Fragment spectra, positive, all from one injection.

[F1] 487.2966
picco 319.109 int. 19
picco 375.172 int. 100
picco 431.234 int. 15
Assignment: Tentatively CC(C)(C)c1cc2c(c(C(C)(C)C)c1)OP(=O)(O)Oc1c(cc(C(C)(C)C)cc1C(C)(C)C)C2 (C29H43O4P, [M+H]+). Class: Organic phosphoric acids and derivatives. (p = 0.54). Eluted at 15.7 min.
Possible structures for C29H43O4P [M+H]+ (probability): CC(C)(C)c1cc2c(c(C(C)(C)C)c1)OP(=O)(O)Oc1c(cc(C(C)(C)C)cc1C(C)(C)C)C2 (54%) | CC(C)(C)c1ccc2c(C(C)(C)C)c1Cc1c(C(C)(C)C)ccc(c1C(C)(C)C)OP(=O)(O)O2 (4%) | COP1(=O)Oc2c(cc(C(C)(C)C)cc2C(C)(C)C)-c2cc(C(C)(C)C)cc(C(C)(C)C)c2O1 (4%) | CC(C)(C)c1cc2c(c(C(C)(C)C)c1)Cc1c(cc(C(C)(C)C)cc1C(C)(C)C)OP(=O)(O)O2 (4%) | none of these (34%)
Fragment ions: 431.234 C25H36O4P+ | 375.172 C21H28O4P+ | 319.109 C17H20O4P+

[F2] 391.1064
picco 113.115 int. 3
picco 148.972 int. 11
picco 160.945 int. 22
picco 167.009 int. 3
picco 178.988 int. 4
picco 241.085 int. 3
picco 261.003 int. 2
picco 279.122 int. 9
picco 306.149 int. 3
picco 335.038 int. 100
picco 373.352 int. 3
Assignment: Best ion formula, uncertain: C21H21NaO4P+. This ion alone may not settle the call. Much of the strong signal is not assigned to this ion. Eluted at 15.9 min.

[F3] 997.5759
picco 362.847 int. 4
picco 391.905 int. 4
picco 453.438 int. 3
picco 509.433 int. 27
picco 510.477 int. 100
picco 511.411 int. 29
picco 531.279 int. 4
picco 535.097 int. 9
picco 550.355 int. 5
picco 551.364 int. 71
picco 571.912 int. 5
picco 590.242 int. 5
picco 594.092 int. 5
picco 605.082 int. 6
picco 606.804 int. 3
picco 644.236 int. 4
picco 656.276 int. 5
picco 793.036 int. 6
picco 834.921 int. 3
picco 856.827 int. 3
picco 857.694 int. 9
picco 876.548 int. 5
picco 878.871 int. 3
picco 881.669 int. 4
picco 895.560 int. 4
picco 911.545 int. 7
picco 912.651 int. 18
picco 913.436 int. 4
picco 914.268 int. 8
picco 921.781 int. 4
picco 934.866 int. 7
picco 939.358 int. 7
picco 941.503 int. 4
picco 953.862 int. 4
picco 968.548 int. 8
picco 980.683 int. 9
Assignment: Best ion formula, uncertain: C52H87N2O12S2+. The selected precursor is its M+2 isotope peak. (p = 0.62). Eluted at 15.9 min.

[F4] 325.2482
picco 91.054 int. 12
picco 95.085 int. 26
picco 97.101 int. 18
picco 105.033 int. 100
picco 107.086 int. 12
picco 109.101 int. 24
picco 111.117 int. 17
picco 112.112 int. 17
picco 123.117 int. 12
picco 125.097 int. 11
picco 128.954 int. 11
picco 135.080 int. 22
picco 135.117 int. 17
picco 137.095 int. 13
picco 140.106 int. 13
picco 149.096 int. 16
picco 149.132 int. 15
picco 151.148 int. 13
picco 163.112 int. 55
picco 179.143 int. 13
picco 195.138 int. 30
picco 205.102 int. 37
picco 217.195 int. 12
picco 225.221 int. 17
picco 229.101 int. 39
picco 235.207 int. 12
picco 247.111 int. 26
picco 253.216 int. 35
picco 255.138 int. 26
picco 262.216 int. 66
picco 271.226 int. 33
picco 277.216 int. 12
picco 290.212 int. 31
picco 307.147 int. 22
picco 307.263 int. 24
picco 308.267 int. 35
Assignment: Best ion formula, uncertain: C18H33N2O3+. This scan alone may not settle the call. (p = 0.73). Eluted at 16.0 min.
Fragment ions: 290.212 C18H28NO2+ | 271.226 C16H31O3+ | 262.216 C17H28NO+ | 253.216 C16H29O2+ | 225.221 C15H29O+ | 217.195 C16H25+ | 195.138 C12H19O2+ | 179.143 C12H19O+ | 163.112 C11H15O+ | 151.148 C11H19+ | 149.132 C11H17+ | 149.096 C10H13O+ | 140.106 C8H14NO+ | 137.095 C9H13O+ | 135.117 C10H15+ | 135.080 C9H11O+ | 125.097 C8H13O+ | 123.117 C9H15+ | 112.112 C7H14N+ | 111.117 C8H15+ | 109.101 C8H13+ | 107.086 C8H11+ | 105.033 C7H5O+ | 97.101 C7H13+ | 95.085 C7H11+ | 91.054 C7H7+

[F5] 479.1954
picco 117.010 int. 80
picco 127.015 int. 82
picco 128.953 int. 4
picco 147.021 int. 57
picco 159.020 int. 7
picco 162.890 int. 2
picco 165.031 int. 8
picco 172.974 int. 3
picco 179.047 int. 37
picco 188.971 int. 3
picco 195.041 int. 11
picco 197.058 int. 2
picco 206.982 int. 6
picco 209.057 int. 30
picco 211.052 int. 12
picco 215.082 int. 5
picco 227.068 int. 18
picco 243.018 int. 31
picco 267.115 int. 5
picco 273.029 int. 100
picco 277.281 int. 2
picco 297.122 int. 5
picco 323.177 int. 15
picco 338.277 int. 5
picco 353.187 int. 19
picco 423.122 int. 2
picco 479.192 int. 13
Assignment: Ion C21H37O8P2+, likely [M+H]+ of C21H36O8P2; structure open. (p = 0.81). Eluted at 16.0 min.
Possible structures for C21H36O8P2 [M+H]+ (probability): COP(=O)(OC)OCC1(CO)COP(Oc2ccc(C(C)(C)C)cc2C(C)(C)C)OC1 (in silico) (13%) | none of these (87%)
Fragment ions: 479.192 precursor | 353.187 C19H30O4P+ | 323.177 C18H28O3P+ | 273.029 C7H15O7P2+ | 267.115 C14H20O3P+ | 243.018 C6H13O6P2+ | 215.082 C10H16O3P+ | 211.052 C10H12O3P+ | 209.057 C7H14O5P+ | 206.982 C2H9O7P2+ | 195.041 C6H12O5P+ | 179.047 C6H12O4P+ | 165.031 C5H10O4P+ | 159.020 C6H8O3P+ | 147.021 C5H8O3P+ | 127.015 C2H8O4P+

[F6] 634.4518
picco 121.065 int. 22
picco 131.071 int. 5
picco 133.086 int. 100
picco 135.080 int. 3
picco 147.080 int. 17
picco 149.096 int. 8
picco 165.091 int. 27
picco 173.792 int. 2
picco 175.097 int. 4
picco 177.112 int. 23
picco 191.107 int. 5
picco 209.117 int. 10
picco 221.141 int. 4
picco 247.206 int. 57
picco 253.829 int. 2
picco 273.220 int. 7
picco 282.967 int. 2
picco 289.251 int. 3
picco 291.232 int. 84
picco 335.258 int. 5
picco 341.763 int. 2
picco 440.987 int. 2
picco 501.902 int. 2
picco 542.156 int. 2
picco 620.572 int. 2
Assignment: Tentatively Nonoxynol-9, CCCCCCCCCc1ccc(OCCOCCOCCOCCOCCOCCOCCOCCOCCO)cc1 (C33H60O10, [M+NH4]+). (p = 0.66). Eluted at 16.1 min.
Possible structures for C33H60O10 [M+NH4]+ (probability): Nonoxynol-9, CCCCCCCCCc1ccc(OCCOCCOCCOCCOCCOCCOCCOCCOCCO)cc1 (66%) | CCC(C)CC(C)(CC)c1ccc(OCCOCCOCCOCCOCCOCCOCCOCCOCCO)cc1 (6%) | CCC(C)CCC(CC)c1ccc(OCCOCCOCCOCCOCCOCCOCCOCCOCCO)cc1 (5%) | CCCCCCC(C)(C)c1ccc(OCCOCCOCCOCCOCCOCCOCCOCCOCCO)cc1 (4%) | none of these (19%)
Fragment ions: 335.258 C21H35O3+ | 291.232 C19H31O2+ | 273.220 C19H29O+ | 247.206 C17H27O+ | 209.117 C12H17O3+ | 191.107 C12H15O2+ | 177.112 C8H17O4+ | 165.091 C10H13O2+ | 149.096 C10H13O+ | 147.080 C10H11O+ | 133.086 C6H13O3+ | 131.071 C6H11O3+ | 121.065 C8H9O+

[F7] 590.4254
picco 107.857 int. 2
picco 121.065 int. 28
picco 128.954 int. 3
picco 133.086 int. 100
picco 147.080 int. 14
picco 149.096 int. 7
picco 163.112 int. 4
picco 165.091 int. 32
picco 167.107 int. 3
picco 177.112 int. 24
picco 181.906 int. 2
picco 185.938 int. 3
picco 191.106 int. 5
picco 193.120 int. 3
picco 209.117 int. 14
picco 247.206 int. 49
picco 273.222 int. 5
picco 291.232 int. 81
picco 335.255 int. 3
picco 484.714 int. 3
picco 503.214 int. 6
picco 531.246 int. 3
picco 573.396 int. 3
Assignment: Tentatively CCCCCCCCCc1ccc(OCCOCCOCCOCCOCCOCCOCCOCCO)cc1 or a related isomer (C31H56O9, [M+NH4]+). (p = 0.52). Eluted at 16.1 min.
Possible structures for C31H56O9 [M+NH4]+ (probability): CCCCCCCCCc1ccc(OCCOCCOCCOCCOCCOCCOCCOCCO)cc1 (48%) | CCC(C)CCC(CC)c1ccc(OCCOCCOCCOCCOCCOCCOCCOCCO)cc1 (4%) | CCCCCCC(C)(C)c1ccc(OCCOCCOCCOCCOCCOCCOCCOCCO)cc1 (4%) | CCCCC(CCCC)c1ccc(OCCOCCOCCOCCOCCOCCOCCOCCO)cc1 (3%) | none of these (41%)
Fragment ions: 291.232 C19H31O2+ | 247.206 C17H27O+ | 209.117 C12H17O3+ | 191.106 C12H15O2+ | 165.091 C10H13O2+ | 163.112 C11H15O+ | 149.096 C10H13O+ | 147.080 C10H11O+ | 121.065 C8H9O+

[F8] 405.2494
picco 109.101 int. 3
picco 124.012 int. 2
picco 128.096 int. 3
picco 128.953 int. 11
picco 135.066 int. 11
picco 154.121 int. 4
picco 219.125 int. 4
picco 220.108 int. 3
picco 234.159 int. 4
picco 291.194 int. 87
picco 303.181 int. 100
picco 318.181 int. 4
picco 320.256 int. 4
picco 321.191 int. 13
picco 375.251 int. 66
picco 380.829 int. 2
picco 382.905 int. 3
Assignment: Small ions: 135.066 C6H7N4+. Tentative formulas, best first: C21H33N4O4+ (80% of fragment height). Eluted at 16.1 min.

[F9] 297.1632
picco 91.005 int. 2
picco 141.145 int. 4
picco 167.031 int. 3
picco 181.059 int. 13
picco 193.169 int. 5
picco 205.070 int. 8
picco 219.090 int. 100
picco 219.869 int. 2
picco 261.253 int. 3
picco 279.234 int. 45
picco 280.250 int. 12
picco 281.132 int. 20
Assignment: Ion formula C23H21+; adduct and structure open. This scan alone may not settle the call. Much of the strong signal is not assigned to this ion. Eluted at 16.2 min.

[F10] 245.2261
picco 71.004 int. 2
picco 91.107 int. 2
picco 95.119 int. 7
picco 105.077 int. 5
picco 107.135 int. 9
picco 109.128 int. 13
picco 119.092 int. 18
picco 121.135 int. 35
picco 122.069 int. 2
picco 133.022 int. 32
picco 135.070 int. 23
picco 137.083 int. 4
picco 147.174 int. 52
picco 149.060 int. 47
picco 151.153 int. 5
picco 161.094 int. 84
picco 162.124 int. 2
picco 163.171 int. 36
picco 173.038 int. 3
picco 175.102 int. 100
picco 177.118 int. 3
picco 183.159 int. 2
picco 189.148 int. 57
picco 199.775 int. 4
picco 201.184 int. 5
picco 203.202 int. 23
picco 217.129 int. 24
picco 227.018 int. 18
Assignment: Ion formula C18H29+; adduct and structure open. This scan alone may not settle the call. Much of the strong signal is not assigned to this ion. Eluted at 16.3 min.

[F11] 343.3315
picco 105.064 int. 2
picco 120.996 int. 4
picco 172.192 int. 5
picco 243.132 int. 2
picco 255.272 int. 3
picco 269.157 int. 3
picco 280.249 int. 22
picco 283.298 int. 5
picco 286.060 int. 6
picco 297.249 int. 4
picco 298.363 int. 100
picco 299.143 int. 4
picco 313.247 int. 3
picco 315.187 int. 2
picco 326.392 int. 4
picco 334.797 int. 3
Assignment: Best ion formula, uncertain: C20H43N2O2+. This scan alone may not settle the call. Much of the strong signal is not assigned to this ion. Eluted at 16.3 min.

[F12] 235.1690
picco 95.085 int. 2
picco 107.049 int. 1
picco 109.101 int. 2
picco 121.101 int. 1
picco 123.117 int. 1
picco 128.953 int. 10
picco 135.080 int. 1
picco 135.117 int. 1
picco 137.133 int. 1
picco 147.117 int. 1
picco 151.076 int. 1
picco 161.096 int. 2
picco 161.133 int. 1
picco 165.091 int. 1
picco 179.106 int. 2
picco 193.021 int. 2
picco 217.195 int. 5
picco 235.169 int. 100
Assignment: Ion C15H23O2+, likely [M+H]+ of C15H22O2; structure open. Eluted at 16.3 min.

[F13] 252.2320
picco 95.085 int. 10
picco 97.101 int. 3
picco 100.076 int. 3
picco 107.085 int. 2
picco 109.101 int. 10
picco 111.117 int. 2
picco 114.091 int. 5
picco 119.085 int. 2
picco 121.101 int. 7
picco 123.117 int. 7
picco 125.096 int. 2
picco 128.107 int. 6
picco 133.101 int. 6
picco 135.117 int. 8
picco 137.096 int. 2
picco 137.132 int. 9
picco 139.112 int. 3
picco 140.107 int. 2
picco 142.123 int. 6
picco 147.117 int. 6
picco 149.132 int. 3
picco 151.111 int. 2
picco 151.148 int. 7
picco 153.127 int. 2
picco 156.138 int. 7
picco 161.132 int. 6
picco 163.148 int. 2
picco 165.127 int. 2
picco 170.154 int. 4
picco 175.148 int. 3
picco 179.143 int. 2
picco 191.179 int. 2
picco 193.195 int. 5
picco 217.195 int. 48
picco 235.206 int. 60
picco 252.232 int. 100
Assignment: Ion C16H30NO+, likely [M+H]+ of C16H29NO; structure open. (p = 0.85). Eluted at 16.4 min.
Fragment ions: 252.232 precursor | 235.206 C16H27O+ | 217.195 C16H25+ | 193.195 C14H25+ | 175.148 C13H19+ | 170.154 C10H20NO+ | 156.138 C9H18NO+ | 151.148 C11H19+ | 149.132 C11H17+ | 142.123 C8H16NO+ | 139.112 C9H15O+ | 137.132 C10H17+ | 135.117 C10H15+ | 133.101 C10H13+ | 128.107 C7H14NO+ | 123.117 C9H15+ | 121.101 C9H13+ | 114.091 C6H12NO+ | 111.117 C8H15+ | 109.101 C8H13+ | 100.076 C5H10NO+ | 97.101 C7H13+ | 95.085 C7H11+

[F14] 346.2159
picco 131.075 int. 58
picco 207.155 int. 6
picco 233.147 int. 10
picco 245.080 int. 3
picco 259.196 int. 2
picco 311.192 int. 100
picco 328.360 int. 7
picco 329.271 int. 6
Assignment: Best ion formula, uncertain: C24H28NO+. This scan alone may not settle the call. Much of the strong signal is not assigned to this ion. Eluted at 16.4 min.

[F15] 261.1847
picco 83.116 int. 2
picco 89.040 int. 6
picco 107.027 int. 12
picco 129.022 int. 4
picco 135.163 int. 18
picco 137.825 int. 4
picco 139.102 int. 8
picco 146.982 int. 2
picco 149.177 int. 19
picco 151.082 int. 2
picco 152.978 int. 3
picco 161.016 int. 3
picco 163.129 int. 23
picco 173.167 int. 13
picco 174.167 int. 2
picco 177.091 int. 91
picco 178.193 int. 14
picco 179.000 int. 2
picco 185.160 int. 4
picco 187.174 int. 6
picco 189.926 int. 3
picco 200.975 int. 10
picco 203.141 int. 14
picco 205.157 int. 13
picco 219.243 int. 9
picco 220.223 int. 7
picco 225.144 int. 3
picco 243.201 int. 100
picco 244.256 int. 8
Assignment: Ion formula C17H25O2+; adduct and structure open. This scan alone may not settle the call. Much of the strong signal is not assigned to this ion. Eluted at 16.5 min.

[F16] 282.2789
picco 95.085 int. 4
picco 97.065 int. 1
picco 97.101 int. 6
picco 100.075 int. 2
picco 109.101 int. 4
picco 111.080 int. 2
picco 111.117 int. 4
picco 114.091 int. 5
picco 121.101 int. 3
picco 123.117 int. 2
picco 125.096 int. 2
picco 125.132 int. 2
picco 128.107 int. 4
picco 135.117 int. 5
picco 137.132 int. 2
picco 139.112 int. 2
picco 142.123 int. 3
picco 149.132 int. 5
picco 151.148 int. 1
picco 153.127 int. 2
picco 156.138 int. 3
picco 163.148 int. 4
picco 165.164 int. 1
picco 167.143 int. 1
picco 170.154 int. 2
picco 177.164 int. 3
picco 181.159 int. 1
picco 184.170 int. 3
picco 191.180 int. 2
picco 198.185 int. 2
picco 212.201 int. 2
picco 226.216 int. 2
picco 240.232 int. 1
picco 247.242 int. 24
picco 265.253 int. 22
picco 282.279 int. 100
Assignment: A weak lead: FA 18:1 amide, C18H35NO, [M+H]+. (p = 0.61). Eluted at 16.5 min.
Fragment ions: 282.279 precursor | 265.253 C18H33O+ | 247.242 C18H31+ | 240.232 C15H30NO+ | 226.216 C14H28NO+ | 212.201 C13H26NO+ | 198.185 C12H24NO+ | 184.170 C11H22NO+ | 181.159 C12H21O+ | 170.154 C10H20NO+ | 167.143 C11H19O+ | 165.164 C12H21+ | 156.138 C9H18NO+ | 153.127 C10H17O+ | 151.148 C11H19+ | 149.132 C11H17+ | 142.123 C8H16NO+ | 139.112 C9H15O+ | 137.132 C10H17+ | 135.117 C10H15+ | 128.107 C7H14NO+ | 125.132 C9H17+ | 125.096 C8H13O+ | 123.117 C9H15+ | 121.101 C9H13+ | 114.091 C6H12NO+ | 111.117 C8H15+ | 111.080 C7H11O+ | 109.101 C8H13+ | 100.075 C5H10NO+ | 97.101 C7H13+ | 97.065 C6H9O+ | 95.085 C7H11+

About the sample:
Source: Homo sapiens
MS platform: LTQ Orbitrap Velos
Sample metadata: time: 18 hours; method: lipidomics, positive mode; treatment: MERS-CoV delta4b mutant infection; material: Calu-3 2B4 cells
Dataset: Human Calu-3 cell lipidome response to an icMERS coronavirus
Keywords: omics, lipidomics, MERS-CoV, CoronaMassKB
